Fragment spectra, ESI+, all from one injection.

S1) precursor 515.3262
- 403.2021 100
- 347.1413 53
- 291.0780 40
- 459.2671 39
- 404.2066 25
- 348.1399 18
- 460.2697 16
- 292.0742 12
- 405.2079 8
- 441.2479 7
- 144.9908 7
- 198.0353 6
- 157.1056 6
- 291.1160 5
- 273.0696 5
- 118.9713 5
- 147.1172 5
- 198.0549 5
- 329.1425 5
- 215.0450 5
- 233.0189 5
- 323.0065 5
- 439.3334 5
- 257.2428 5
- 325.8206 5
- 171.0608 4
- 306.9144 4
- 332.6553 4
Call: Likely formula C31H47O4P ([M+H]+, ion C31H48O4P+). Confidence 0.85. tR 11.1 min.
Candidates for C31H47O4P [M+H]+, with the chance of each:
  0.06 CC(=O)CP(=O)(Oc1ccc(C(C)(C)C)cc1C(C)(C)C)Oc1ccc(C(C)(C)C)cc1C(C)(C)C (in silico)
  0.06 CC(C)(C)c1cc2c(c(C(C)(C)C)c1)OP(=O)(O)Oc1c(cc(C(C)(C)C)cc1C(C)(C)C)CCC2
  0.88 not listed
Annotated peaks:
  459.2671 C27H40O4P+ loss of C4H8
  403.2021 C23H32O4P+
  347.1413 C19H24O4P+
  291.1160 C16H20O3P+
  291.0780 C15H16O4P+
  147.1172 C11H15+

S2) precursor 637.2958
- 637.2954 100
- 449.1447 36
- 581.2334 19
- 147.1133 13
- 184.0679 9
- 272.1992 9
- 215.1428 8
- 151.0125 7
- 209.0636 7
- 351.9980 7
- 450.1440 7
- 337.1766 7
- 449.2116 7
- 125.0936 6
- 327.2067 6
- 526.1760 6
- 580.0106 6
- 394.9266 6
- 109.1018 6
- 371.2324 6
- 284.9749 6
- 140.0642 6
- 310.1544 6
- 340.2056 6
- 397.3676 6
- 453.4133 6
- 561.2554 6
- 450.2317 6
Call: Mass differences fit C4H8 to 581.2334. Small ions: 109.1018 C8H13+. Formula: undetermined. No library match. tR 10.6 min.

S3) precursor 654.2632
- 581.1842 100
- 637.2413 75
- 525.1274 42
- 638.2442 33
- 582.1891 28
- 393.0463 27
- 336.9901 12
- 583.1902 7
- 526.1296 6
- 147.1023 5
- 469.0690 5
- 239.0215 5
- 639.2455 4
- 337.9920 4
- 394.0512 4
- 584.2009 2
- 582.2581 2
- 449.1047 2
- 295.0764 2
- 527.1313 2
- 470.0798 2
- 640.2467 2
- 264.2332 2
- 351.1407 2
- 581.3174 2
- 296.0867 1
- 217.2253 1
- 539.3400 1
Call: Mass differences fit NH3 to 637.2413. Small ions: 147.1023 C7H15O3+. Formula: undetermined. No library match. tR 9.6 min.

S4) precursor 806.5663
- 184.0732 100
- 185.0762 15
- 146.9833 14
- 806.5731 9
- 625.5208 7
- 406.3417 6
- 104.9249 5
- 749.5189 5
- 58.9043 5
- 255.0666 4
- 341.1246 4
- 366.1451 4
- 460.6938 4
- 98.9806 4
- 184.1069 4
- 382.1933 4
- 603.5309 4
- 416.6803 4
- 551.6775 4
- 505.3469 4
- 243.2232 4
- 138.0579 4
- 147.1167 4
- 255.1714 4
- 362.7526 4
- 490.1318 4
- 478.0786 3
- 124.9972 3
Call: Probably PC 38:6, C46H80NO8P, as [M+H]+. Confidence 0.76. tR 11.7 min.
Annotated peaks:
  806.5731 C46H81NO8P+ (precursor)
  255.0666 C15H11O4+
  184.0732 C5H15NO4P+

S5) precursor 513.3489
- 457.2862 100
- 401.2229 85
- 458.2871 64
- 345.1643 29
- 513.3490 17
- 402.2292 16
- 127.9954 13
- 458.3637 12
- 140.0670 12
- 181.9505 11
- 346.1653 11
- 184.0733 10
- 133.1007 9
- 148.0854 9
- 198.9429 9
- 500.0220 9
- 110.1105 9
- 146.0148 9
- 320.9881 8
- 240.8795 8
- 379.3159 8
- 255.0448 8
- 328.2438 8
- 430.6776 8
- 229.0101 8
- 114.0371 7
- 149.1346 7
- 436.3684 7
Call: Ion formula probably C32H50O3P+. Confidence 0.54. tR 12.0 min.
Candidates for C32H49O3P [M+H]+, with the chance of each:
  0.08 CC(C)COp1oc2c(C(C)(C)C)cc(C(C)(C)C)cc2c2cc(C(C)(C)C)cc(C(C)(C)C)c2o1
  0.04 CC(C)COp1oc2c(CC(C)C)cc(CC(C)C)cc2c2cc(CC(C)C)cc(CC(C)C)c2o1
  0.88 not listed
Annotated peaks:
  513.3490 C32H50O3P+ (precursor)
  457.2862 C28H42O3P+ loss of C4H8
  401.2229 C24H34O3P+
  345.1643 C20H26O3P+
  133.1007 C10H13+

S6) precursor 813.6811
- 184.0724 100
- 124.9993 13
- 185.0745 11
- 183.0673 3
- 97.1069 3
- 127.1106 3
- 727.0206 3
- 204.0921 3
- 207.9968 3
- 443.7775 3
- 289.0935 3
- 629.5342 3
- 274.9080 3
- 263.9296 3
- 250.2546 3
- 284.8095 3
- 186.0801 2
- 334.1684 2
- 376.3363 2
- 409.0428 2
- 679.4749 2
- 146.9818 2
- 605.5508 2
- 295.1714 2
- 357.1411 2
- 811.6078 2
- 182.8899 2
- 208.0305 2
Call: Composition C47H94N2O6P+; not identified further. tR 11.3 min.

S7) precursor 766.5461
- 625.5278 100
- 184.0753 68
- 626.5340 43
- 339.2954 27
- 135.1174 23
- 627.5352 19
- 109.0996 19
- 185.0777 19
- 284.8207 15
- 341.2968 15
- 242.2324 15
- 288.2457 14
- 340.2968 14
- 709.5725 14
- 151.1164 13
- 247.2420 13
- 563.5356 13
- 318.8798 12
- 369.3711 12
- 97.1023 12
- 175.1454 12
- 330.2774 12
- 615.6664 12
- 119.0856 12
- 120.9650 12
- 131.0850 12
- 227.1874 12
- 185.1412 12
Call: Mass differences fit C2H8NO4P to 625.5278. Small ions: 135.1174 C10H15+, 119.0856 C9H11+, 97.1023 C7H13+. Formula: undetermined. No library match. tR 12.1 min.

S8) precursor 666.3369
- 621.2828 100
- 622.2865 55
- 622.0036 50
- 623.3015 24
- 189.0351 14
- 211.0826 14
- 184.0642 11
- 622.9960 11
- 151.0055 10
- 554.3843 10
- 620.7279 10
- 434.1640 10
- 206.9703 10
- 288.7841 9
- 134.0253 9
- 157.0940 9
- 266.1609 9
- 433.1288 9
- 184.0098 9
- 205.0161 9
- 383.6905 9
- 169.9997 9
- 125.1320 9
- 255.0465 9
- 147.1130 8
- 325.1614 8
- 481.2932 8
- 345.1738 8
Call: Mass differences fit C2H7N to 621.2828. Small ions: 147.1130 C6H15N2O2+, 125.1320 C9H17+. Formula: undetermined. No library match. tR 9.5 min.

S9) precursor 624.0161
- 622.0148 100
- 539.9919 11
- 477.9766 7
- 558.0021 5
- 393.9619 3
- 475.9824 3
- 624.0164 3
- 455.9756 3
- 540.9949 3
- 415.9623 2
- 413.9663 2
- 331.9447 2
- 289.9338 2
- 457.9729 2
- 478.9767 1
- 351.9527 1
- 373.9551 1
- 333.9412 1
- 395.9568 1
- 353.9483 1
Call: Likely inorganic or metal-containing ion. Confidence 0.80. tR 9.8 min.

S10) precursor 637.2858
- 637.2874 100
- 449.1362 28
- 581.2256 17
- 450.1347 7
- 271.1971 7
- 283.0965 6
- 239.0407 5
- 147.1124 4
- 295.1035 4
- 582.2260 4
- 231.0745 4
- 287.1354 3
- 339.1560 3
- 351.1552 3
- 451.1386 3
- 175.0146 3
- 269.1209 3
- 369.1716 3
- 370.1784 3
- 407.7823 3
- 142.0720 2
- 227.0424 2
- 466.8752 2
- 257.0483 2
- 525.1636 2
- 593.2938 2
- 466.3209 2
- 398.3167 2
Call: Mass differences fit C4H8 to 581.2256. Small ions: 147.1124 C6H15N2O2+. Formula: undetermined. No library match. tR 10.6 min.

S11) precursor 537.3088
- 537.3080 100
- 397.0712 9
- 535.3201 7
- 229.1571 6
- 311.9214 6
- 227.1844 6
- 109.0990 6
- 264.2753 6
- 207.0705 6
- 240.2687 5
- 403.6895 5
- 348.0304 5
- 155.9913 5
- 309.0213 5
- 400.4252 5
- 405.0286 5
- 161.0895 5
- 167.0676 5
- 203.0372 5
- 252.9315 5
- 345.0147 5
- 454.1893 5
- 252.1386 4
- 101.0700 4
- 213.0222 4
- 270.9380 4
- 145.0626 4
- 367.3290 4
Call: Ion formula probably C31H47NaO4P+. Another ion of the same compound would help confirm this. tR 11.0 min.

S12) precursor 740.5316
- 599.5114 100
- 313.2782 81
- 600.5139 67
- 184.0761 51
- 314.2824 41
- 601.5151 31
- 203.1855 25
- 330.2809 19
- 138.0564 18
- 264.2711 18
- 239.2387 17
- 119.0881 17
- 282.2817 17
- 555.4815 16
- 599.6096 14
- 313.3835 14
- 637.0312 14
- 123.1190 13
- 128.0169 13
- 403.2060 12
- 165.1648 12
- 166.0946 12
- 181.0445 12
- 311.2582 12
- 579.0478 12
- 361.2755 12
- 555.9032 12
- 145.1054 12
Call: Small ions: 165.1648 C12H21+, 138.0564 C7H8NO2+. Formula: undetermined. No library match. tR 11.9 min.

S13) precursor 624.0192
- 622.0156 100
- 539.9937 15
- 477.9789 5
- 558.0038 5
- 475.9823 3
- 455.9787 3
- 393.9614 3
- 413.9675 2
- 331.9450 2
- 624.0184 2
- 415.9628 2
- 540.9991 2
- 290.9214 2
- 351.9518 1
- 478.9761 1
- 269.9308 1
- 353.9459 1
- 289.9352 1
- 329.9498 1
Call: Likely inorganic or metal-containing ion. Confidence 0.80. tR 10.3 min.

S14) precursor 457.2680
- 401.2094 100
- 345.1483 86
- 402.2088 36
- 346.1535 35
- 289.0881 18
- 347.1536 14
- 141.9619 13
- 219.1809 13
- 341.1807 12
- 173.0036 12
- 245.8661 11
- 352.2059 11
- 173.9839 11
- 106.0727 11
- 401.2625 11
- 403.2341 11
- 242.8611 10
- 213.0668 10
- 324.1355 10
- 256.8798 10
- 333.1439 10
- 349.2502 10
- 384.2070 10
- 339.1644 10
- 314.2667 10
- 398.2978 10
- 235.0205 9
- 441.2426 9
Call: Ion formula probably C26H37N2O5+. This scan alone may not settle the call. tR 10.3 min.

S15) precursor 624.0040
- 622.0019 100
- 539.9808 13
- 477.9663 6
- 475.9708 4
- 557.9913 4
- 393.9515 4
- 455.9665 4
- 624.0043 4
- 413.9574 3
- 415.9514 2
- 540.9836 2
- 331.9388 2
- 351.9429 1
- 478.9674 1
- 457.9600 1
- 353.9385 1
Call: Likely inorganic or metal-containing ion. Confidence 0.80. tR 10.4 min.

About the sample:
Sample origin: Homo sapiens
Acquired on: maXis
Sample metadata: method: organic extract, maXis; material: gastrointestinal mucosal biopsy or stool
Title: Human dataset
